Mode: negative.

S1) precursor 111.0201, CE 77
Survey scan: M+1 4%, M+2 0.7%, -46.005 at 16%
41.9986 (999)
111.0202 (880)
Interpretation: Ion formula C4H3N2O2-; adduct and structure open. This scan alone may not settle the call. Retention time: 105 s.
Annotated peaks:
111.0202: C4H3N2O2- (precursor)
41.9986: CNO- (loss of C3H3NO)

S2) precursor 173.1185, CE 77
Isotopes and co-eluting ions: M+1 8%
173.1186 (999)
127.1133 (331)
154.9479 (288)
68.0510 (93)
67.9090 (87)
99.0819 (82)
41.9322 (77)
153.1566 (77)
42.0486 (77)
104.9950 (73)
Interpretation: Tentative composition C9H17O3-. Retention time: 115 s.

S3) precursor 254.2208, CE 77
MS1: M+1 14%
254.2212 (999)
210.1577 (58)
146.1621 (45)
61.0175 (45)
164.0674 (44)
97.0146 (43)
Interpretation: Ion formula C16H29O2-; adduct and structure open. The selected precursor is its M+1 isotope peak. Retention time: 117 s.

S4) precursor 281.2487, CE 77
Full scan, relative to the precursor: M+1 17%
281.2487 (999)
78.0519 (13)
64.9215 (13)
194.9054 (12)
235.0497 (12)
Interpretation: Ion formula C18H33O2-; adduct and structure open. May be an in-source fragment. Retention time: 108 s.

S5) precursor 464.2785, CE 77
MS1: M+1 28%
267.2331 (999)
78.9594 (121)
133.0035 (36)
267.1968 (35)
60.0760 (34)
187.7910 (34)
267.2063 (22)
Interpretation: Tentatively the lipid LPE 17:1 (C22H44NO7P, [M-H]-). Retention time: 110 s.
Annotated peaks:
267.2331: C17H31O2-
78.9594: O3P-

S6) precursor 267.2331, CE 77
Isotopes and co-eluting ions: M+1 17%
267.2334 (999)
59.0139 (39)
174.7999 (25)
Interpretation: Tentative composition C17H31O2-. This scan alone may not settle the call. Retention time: 109 s.
Annotated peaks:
267.2334: C17H31O2- (precursor)
59.0139: C2H3O2-

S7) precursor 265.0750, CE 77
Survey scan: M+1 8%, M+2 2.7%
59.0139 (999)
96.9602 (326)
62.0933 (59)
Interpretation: Likely formula C10H18O6S ([M-H]-, ion C10H17O6S-). Retention time: 126 s.
Annotated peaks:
96.9602: HO4S-
59.0139: C2H3O2-

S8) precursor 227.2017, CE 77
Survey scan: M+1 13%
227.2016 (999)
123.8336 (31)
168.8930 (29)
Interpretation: Ion formula C14H27O2-; adduct and structure open. This scan alone may not settle the call. Retention time: 126 s.

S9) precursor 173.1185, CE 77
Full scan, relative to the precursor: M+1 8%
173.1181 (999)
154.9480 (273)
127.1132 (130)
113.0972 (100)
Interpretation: Ion formula C9H17O3-; adduct and structure open. Retention time: 119 s.

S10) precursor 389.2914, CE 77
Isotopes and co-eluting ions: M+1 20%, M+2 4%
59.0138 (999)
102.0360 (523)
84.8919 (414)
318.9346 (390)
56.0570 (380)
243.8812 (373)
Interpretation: Tentative composition C21H41O6-. Much of the strong signal is not assigned to this ion. Retention time: 105 s.

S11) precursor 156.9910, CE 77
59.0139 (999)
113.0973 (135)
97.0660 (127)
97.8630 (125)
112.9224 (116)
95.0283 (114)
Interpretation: Mass differences fit H3PO4 to 59.0139. The spectrum may be mixed. Retention time: 124 s.

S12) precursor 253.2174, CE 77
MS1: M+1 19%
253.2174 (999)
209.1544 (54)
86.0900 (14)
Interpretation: Likely formula C16H30O2 ([M-H]-, ion C16H29O2-). This scan alone may not settle the call. Retention time: 107 s.
Annotated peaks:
253.2174: C16H29O2- (precursor)
209.1544: C13H21O2- (loss of C3H8)

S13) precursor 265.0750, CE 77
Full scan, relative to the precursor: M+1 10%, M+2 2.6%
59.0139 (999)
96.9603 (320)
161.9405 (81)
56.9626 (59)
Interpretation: Likely formula C10H18O6S ([M-H]-, ion C10H17O6S-). Retention time: 115 s.
Annotated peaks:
96.9603: HO4S-
59.0139: C2H3O2-

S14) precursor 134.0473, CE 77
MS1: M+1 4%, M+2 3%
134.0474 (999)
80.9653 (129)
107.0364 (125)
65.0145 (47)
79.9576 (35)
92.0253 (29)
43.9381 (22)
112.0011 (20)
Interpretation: Ion formula C5H4N5-; adduct and structure open. Retention time: 127 s.

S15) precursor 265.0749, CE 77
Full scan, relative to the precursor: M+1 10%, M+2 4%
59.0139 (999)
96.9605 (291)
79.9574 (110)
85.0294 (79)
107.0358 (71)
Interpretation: Likely formula C10H18O6S ([M-H]-, ion C10H17O6S-). This scan alone may not settle the call. Retention time: 101 s.
Annotated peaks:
107.0358: C3H7O4-
96.9605: HO4S-
85.0294: C4H5O2-
59.0139: C2H3O2-

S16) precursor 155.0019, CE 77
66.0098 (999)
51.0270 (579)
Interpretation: Tentative composition C3H7O5S-. This scan alone may not settle the call. Retention time: 100 s.

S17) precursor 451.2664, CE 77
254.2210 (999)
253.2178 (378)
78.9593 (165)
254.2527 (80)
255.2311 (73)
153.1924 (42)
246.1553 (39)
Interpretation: Ion formula C21H41NO7P-; adduct and structure open. The selected precursor is its M+1 isotope peak. Retention time: 103 s.

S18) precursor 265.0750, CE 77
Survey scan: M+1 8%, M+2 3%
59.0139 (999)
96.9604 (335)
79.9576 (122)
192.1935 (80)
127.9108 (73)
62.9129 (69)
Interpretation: Likely formula C10H18O6S ([M-H]-, ion C10H17O6S-). This scan alone may not settle the call. Retention time: 123 s.
Annotated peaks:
96.9604: HO4S-
59.0139: C2H3O2-

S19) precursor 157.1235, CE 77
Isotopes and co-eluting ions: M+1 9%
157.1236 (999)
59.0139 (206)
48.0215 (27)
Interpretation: Likely formula C9H18O2 ([M-H]-, ion C9H17O2-). This scan alone may not settle the call. Retention time: 126 s.
Ranked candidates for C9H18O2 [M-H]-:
Heptyl acetate, CCCCCCCOC(C)=O 0.31
not listed 0.69
Annotated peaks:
157.1236: C9H17O2- (precursor)
59.0139: C2H3O2- (loss of C7H14)

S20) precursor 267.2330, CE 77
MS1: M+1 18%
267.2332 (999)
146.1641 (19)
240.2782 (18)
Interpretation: Tentative composition C17H31O2-. This scan alone may not settle the call. Retention time: 120 s.

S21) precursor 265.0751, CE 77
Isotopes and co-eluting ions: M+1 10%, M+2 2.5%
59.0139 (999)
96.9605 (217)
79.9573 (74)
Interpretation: Likely formula C10H18O6S ([M-H]-, ion C10H17O6S-). This scan alone may not settle the call. Retention time: 119 s.
Annotated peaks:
96.9605: HO4S-
59.0139: C2H3O2-

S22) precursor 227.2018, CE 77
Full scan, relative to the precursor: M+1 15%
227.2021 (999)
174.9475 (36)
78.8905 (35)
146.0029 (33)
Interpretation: Ion formula C14H27O2-; adduct and structure open. May be an in-source fragment. Retention time: 107 s.

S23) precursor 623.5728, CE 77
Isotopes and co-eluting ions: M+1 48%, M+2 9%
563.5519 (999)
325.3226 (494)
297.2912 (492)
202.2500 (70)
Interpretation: [M+CH3COO]- of C36H72N2O2; a weak lead is N-[2-(hexadecanoylamino)ethyl]octadecanamide, CCCCCCCCCCCCCCCCCC(=O)NCCNC(=O)CCCCCCCCCCCCCCC or something close to it. Retention time: 102 s.
Ranked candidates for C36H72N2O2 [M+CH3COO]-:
N-[2-(hexadecanoylamino)ethyl]octadecanamide, CCCCCCCCCCCCCCCCCC(=O)NCCNC(=O)CCCCCCCCCCCCCCC 0.35
not listed 0.65
Annotated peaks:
563.5519: C36H71N2O2- (loss of C2H4O2)
325.3226: C20H41N2O-
297.2912: C18H37N2O-

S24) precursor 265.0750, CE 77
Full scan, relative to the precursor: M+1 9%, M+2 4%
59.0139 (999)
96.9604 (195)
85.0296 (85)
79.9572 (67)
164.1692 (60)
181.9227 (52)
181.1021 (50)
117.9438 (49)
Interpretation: Likely formula C10H18O6S ([M-H]-, ion C10H17O6S-). This scan alone may not settle the call. Retention time: 108 s.
Annotated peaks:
96.9604: HO4S-
85.0296: C4H5O2-
59.0139: C2H3O2-

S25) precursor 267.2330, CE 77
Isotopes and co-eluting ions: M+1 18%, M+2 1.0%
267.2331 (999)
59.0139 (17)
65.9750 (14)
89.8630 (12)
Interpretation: Tentative composition C17H31O2-. May be an in-source fragment. Retention time: 128 s.

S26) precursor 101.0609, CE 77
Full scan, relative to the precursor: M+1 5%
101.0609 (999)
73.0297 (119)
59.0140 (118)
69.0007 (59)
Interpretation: Likely formula C5H10O2 ([M-H]-, ion C5H9O2-). Retention time: 116 s.
Ranked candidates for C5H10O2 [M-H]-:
2-methylcyclobutane-1,1-diol, CC1CCC1(O)O 0.37
Ethyl propionate, CCOC(=O)CC 0.07
1-hydroperoxy-3-methylbut-2-ene, CC(C)=CCOO 0.03
not listed 0.53
Annotated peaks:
101.0609: C5H9O2- (precursor)
73.0297: C3H5O2- (loss of C2H4)
59.0140: C2H3O2- (loss of C3H6)

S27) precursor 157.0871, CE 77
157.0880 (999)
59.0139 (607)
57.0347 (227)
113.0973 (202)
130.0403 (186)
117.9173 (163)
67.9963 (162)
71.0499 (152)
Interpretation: Likely formula C8H14O3 ([M-H]-, ion C8H13O3-). The spectrum may be mixed. Retention time: 102 s.
Ranked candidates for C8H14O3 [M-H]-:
4-tert-butyl-5-hydroxyoxolan-2-one, CC(C)(C)C1CC(=O)OC1O 0.11
3,3-dimethyl-5-oxohexanoic acid, CC(=O)CC(C)(C)CC(=O)O 0.05
Tetrahydro-4-hydroxy-6-propylpyran-2-one, CCCC1CC(O)CC(=O)O1 0.05
not listed 0.79
Annotated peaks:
157.0880: C8H13O3- (precursor)
113.0973: C7H13O- (loss of CO2)
71.0499: C4H7O- (loss of C4H6O2)
59.0139: C2H3O2- (loss of C6H10O)
57.0347: C3H5O-

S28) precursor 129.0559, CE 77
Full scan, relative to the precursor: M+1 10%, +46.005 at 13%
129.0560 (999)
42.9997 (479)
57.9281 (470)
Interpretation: Ion formula C6H9O3-; adduct and structure open. This scan alone may not settle the call. Retention time: 110 s.

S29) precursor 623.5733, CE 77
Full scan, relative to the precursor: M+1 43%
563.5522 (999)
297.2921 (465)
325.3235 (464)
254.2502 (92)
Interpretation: [M+CH3COO]- of C36H72N2O2; a weak lead is N-[2-(hexadecanoylamino)ethyl]octadecanamide, CCCCCCCCCCCCCCCCCC(=O)NCCNC(=O)CCCCCCCCCCCCCCC or something close to it. Retention time: 113 s.
Ranked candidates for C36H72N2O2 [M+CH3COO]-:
N-[2-(hexadecanoylamino)ethyl]octadecanamide, CCCCCCCCCCCCCCCCCC(=O)NCCNC(=O)CCCCCCCCCCCCCCC 0.35
not listed 0.65
Annotated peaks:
563.5522: C36H71N2O2- (loss of C2H4O2)
325.3235: C20H41N2O-
297.2921: C18H37N2O-

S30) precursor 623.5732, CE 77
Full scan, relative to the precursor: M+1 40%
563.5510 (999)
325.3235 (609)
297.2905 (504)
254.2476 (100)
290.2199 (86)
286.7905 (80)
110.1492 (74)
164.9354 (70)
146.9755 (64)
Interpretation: [M+CH3COO]- of C36H72N2O2; a weak lead is N-[2-(hexadecanoylamino)ethyl]octadecanamide, CCCCCCCCCCCCCCCCCC(=O)NCCNC(=O)CCCCCCCCCCCCCCC or something close to it. Retention time: 117 s.
Ranked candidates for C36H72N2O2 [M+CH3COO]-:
N-[2-(hexadecanoylamino)ethyl]octadecanamide, CCCCCCCCCCCCCCCCCC(=O)NCCNC(=O)CCCCCCCCCCCCCCC 0.35
not listed 0.65
Annotated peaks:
563.5510: C36H71N2O2- (loss of C2H4O2)
325.3235: C20H41N2O-
297.2905: C18H37N2O-

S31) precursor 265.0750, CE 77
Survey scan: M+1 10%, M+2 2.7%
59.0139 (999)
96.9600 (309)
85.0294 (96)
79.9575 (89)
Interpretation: Likely formula C10H18O6S ([M-H]-, ion C10H17O6S-). This scan alone may not settle the call. Retention time: 111 s.
Annotated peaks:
96.9600: HO4S-
85.0294: C4H5O2-
59.0139: C2H3O2-

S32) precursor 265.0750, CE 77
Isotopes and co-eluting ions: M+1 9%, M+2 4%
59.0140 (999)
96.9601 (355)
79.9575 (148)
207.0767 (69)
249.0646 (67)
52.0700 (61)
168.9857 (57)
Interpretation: Tentative composition C10H17O6S-. This scan alone may not settle the call. Retention time: 105 s.
Annotated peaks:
96.9601: HO4S-
59.0140: C2H3O2-

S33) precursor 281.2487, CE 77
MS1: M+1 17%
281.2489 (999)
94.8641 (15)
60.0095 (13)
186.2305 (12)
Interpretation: Ion formula C18H33O2-; adduct and structure open. May be an in-source fragment. Retention time: 104 s.

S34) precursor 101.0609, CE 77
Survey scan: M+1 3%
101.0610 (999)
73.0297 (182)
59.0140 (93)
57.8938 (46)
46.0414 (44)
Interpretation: Likely formula C5H10O2 ([M-H]-, ion C5H9O2-). Retention time: 107 s.
Ranked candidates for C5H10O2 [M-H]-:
2-methylcyclobutane-1,1-diol, CC1CCC1(O)O 0.44
Ethyl propionate, CCOC(=O)CC 0.10
2-methoxy-3-methylcyclopropan-1-ol, COC1C(C)C1O 0.03
not listed 0.43
Annotated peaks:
101.0610: C5H9O2- (precursor)
73.0297: C3H5O2- (loss of C2H4)
59.0140: C2H3O2- (loss of C3H6)

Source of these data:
Sample origin: Escherichia coli
Mass spectrometer: Thermo Orbitrap Exploris 240
Material: bacterial cell pellet
Time: 2 h
Dose: 4x MIC
Strain: clinical isolate
Study: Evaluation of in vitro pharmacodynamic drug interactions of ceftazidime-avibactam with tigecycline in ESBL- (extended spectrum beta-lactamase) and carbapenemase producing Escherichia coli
